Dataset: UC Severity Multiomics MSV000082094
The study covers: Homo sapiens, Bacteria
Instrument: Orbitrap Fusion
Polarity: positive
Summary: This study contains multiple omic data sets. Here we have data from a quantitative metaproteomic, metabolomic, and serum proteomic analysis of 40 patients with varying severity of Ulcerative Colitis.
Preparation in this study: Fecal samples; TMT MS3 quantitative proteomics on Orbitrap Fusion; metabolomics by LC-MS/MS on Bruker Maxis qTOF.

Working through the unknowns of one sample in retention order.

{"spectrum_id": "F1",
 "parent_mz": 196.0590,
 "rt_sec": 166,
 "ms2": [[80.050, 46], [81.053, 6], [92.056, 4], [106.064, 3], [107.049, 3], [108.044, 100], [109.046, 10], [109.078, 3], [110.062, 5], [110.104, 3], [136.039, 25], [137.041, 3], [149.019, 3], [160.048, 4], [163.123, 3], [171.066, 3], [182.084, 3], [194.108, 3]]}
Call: Likely N-Acetyl Mesalazine, CC(=O)Nc1ccc(O)c(C(=O)O)c1 (C9H9NO4, [M+H]+). Class: Benzene and substituted derivatives. A better scan would help confirm this.
Peak assignments: 80.050: C5H6N+ | 108.044: C6H6NO+ (C3H4O3 lost) | 136.039: C7H6NO2+ (C2H4O2 lost)
Candidates for C9H9NO4 [M+H]+, with the chance of each: 0.79 N-Acetyl Mesalazine, CC(=O)Nc1ccc(O)c(C(=O)O)c1 | 0.21 none of these

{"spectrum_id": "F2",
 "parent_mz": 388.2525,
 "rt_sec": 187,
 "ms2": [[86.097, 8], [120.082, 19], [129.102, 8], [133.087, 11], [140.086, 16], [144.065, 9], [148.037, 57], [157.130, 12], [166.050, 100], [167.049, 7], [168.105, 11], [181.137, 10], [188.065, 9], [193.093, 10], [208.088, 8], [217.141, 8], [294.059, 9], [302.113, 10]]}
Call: The ion is C16H38NO9+. Class: Organooxygen compounds. A better scan would help confirm this.
Peak assignments: 166.050: C8H8NO3+

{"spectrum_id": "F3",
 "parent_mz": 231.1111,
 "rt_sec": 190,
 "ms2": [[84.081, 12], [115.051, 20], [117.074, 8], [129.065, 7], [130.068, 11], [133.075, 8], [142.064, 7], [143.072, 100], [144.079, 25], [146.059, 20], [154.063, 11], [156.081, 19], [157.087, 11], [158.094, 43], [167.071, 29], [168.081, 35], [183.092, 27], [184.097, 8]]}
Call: [M+H]+ of C13H14N2O2; a weak lead is Tetrahydroharman-3-carboxylic acid, CC1NC(C(=O)O)Cc2c1[nH]c1ccccc21 or something close to it.
Peak assignments: 84.081: C5H10N+ | 115.051: C4H7N2O2+ | 129.065: C5H9N2O2+ | 133.075: C8H9N2+ (C5H6O2 lost) | 142.064: C10H8N+ (C3H7NO2 lost) | 144.079: C10H10N+ (C3H5NO2 lost) | 146.059: C9H8NO+ (C4H7NO lost) | 154.063: C11H8N+ (C2H7NO2 lost) | 156.081: C11H10N+ (C2H5NO2 lost) | 168.081: C12H10N+ (CH5NO2 lost) | 183.092: C12H11N2+ (CH4O2 lost)
Candidates for C13H14N2O2 [M+H]+, with the chance of each: 0.47 Tetrahydroharman-3-carboxylic acid, CC1NC(C(=O)O)Cc2c1[nH]c1ccccc21 | 0.05 CC1c2c([nH]c3ccccc23)CNC1C(=O)O | 0.05 CC1NCC(C(=O)O)c2c1[nH]c1ccccc21 | 0.43 none of these

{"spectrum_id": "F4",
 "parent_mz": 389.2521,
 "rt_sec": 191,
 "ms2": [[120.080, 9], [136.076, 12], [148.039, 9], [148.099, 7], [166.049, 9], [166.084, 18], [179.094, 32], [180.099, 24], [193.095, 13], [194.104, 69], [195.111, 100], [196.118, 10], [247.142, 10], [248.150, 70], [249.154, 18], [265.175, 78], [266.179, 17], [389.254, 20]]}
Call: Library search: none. Formula candidates: C21H33N4O3+ (score 0.44, explains 92%).

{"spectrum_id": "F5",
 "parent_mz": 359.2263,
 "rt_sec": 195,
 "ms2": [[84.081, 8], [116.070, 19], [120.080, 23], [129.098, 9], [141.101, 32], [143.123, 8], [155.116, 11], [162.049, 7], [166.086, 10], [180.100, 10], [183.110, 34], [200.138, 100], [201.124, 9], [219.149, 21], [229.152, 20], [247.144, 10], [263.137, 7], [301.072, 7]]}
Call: Best ion formula, uncertain: C16H31N4O5+. A better scan would help confirm this.
Peak assignments: 84.081: C5H10N+ | 116.070: C5H10NO2+ | 120.080: C8H10N+ | 141.101: C7H13N2O+ | 162.049: C4H8N3O4+ | 166.086: C9H12NO2+ | 180.100: C10H14NO2+ | 183.110: C4H15N4O4+ | 200.138: C9H18N3O2+ | 201.124: C9H17N2O3+ | 219.149: C13H19N2O+ | 229.152: C11H21N2O3+ | 247.144: C14H19N2O2+

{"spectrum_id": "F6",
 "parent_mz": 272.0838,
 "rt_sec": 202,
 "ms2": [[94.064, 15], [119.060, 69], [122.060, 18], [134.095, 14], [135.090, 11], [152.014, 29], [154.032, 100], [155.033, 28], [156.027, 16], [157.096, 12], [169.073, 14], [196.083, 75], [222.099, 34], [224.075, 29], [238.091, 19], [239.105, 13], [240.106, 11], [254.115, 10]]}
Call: Ion C14H14N3OS+, likely [M+H]+ of C14H13N3OS; structure open. Much of the strong signal is not assigned to this ion.

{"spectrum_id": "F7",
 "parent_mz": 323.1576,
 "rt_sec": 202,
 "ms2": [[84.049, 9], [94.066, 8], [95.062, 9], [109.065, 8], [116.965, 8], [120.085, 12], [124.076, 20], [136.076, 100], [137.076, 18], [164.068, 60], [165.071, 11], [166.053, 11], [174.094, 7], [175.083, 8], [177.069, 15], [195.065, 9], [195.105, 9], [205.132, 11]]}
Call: Best ion formula, uncertain: C16H23N2O5+. A better scan would help confirm this.
Peak assignments: 94.066: C6H8N+ | 109.065: C7H9O+ | 124.076: C7H10NO+ | 136.076: C8H10NO+ | 177.069: C14H9+ | 195.065: C10H11O4+ | 205.132: C12H17N2O+

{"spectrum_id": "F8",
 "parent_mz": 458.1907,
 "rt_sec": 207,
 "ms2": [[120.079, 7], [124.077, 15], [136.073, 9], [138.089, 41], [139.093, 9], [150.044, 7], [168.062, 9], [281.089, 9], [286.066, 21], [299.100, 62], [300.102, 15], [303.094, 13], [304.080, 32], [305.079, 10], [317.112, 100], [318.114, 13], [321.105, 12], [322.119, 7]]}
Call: Best ion formula, uncertain: C23H28N3O7+.
Peak assignments: 120.079: C8H10N+ | 124.077: C7H10NO+ | 138.089: C8H12NO+ | 286.066: C10H12N3O7+ | 299.100: C16H15N2O4+ | 303.094: C15H15N2O5+ | 304.080: C15H14NO6+ | 305.079: C14H13N2O6+ | 317.112: C16H17N2O5+ | 321.105: C15H17N2O6+ | 322.119: C18H16N3O3+

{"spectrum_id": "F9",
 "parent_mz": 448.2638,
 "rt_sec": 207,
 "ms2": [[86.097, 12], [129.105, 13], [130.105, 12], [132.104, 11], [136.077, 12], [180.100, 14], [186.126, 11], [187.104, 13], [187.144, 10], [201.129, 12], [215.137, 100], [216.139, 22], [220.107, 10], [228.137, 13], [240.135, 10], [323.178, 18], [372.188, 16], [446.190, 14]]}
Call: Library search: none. No formula scored well. By mass alone: 86.097 C5H12N+.

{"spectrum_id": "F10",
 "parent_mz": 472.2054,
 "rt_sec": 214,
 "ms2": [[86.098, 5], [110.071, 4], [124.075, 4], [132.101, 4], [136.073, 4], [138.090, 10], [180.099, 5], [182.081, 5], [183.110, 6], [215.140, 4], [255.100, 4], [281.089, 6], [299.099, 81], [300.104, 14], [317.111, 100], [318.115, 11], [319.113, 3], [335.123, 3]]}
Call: Best ion formula, uncertain: C24H30N3O7+.
Peak assignments: 86.098: C5H12N+ | 110.071: C5H8N3+ | 124.075: C7H10NO+ | 138.090: C8H12NO+ | 182.081: C9H12NO3+ | 281.089: C16H13N2O3+ | 317.111: C16H17N2O5+

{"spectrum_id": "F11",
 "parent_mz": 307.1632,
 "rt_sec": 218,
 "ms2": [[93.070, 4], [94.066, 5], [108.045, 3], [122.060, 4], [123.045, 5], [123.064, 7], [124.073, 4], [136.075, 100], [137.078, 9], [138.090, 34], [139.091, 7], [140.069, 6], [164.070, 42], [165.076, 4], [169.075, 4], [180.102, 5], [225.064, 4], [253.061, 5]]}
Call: Best ion formula, uncertain: C16H23N2O4+. A better scan would help confirm this.
Peak assignments: 94.066: C6H8N+ | 122.060: C7H8NO+ | 123.045: C7H7O2+ | 123.064: C4H11O4+ | 136.075: C8H10NO+ | 138.090: C8H12NO+ | 140.069: C7H10NO2+ | 164.070: C9H10NO2+ | 180.102: C10H14NO2+

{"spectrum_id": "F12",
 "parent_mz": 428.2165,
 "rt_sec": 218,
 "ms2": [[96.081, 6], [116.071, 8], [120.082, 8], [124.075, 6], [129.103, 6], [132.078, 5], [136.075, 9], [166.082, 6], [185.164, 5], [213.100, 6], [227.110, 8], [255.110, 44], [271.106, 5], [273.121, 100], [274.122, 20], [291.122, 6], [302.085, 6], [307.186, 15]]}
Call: Best ion formula, uncertain: C23H30N3O5+.
Peak assignments: 96.081: C6H10N+ | 116.071: C5H10NO2+ | 120.082: C8H10N+ | 124.075: C7H10NO+ | 129.103: C6H13N2O+ | 136.075: C8H10NO+ | 166.082: C4H12N3O4+ | 185.164: C10H21N2O+ | 213.100: C13H13N2O+ | 271.106: C15H15N2O3+ | 273.121: C15H17N2O3+ | 291.122: C16H19O5+

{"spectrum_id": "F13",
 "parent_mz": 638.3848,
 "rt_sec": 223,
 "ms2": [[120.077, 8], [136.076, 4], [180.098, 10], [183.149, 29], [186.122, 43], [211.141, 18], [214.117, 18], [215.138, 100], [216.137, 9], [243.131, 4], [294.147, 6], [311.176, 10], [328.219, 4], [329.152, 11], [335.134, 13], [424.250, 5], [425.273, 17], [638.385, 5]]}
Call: Ion C30H52N7O8+, likely [M+H]+ of C30H51N7O8; structure open. Class: Polypeptides.
Peak assignments: 120.077: C3H10N3O2+ | 136.076: C8H10NO+ | 183.149: C10H19N2O+ | 186.122: C8H16N3O2+ | 211.141: C6H19N4O4+ | 214.117: C9H16N3O3+ | 215.138: C10H19N2O3+ | 216.137: C14H18NO+ | 243.131: C6H19N4O6+ | 328.219: C11H30N5O6+ | 335.134: C15H19N4O5+ | 424.250: C15H34N7O7+ | 638.385: C30H52N7O8+ (precursor)

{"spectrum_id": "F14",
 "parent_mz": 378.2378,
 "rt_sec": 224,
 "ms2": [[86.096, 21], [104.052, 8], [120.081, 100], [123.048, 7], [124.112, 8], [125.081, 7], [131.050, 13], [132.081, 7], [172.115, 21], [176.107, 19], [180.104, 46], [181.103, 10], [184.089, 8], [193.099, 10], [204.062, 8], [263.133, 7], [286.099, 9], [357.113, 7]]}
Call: Ion C20H32N3O4+, likely [M+H]+ of C20H31N3O4; structure open. A better scan would help confirm this.
Peak assignments: 86.096: C5H12N+ | 120.081: C8H10N+ | 124.112: C8H14N+ | 131.050: C9H7O+ | 132.081: C9H10N+ | 176.107: C11H14NO+
Candidates for C20H31N3O4 [M+H]+, with the chance of each: 0.12 Leu-Val-Phe, CC(C)CC(N)C(=O)NC(C(=O)NC(Cc1ccccc1)C(=O)O)C(C)C | 0.03 Phe-Val-Ile, CCC(C)C(NC(=O)C(NC(=O)C(N)Cc1ccccc1)C(C)C)C(=O)O | 0.03 Phe-Leu-Val, CC(C)CC(NC(=O)C(N)Cc1ccccc1)C(=O)NC(C(=O)O)C(C)C | 0.03 Phe-Ile-Val, CCC(C)C(NC(=O)C(N)Cc1ccccc1)C(=O)NC(C(=O)O)C(C)C | 0.79 none of these

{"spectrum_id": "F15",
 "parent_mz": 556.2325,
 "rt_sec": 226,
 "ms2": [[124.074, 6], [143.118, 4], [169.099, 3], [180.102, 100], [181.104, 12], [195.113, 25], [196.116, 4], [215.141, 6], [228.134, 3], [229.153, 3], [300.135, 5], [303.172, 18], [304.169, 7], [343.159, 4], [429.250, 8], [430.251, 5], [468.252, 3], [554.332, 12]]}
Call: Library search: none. Formula candidates: C21H38N3O14+ (score 0.08, explains 91%).
